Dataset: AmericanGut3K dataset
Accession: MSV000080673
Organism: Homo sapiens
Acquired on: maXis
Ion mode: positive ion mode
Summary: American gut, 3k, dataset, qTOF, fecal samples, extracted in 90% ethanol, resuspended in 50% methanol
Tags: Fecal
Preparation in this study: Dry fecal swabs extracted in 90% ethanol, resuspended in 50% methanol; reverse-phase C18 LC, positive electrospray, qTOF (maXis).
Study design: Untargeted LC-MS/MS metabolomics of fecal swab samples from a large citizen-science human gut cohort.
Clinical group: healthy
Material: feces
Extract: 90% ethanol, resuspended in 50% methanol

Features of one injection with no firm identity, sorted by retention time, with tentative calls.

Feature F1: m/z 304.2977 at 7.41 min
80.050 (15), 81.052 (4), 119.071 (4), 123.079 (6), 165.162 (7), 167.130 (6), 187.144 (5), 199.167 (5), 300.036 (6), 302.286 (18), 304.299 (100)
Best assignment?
Tentative composition C21H38N+. This scan alone may not settle the call.

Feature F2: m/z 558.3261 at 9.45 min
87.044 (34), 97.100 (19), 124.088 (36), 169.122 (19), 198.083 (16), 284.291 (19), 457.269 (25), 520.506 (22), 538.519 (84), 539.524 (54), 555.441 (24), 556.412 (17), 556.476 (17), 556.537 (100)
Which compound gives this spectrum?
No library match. Formula: undetermined. Low-mass fragments fit 97.100 C7H13+, 87.044 C4H7O2+.

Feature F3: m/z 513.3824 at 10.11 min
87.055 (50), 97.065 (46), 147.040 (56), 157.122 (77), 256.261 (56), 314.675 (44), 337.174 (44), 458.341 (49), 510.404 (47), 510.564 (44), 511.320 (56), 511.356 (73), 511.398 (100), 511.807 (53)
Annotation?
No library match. Formula: undetermined. Low-mass fragments fit 97.065 C6H9O+, 87.055 C3H7N2O+.
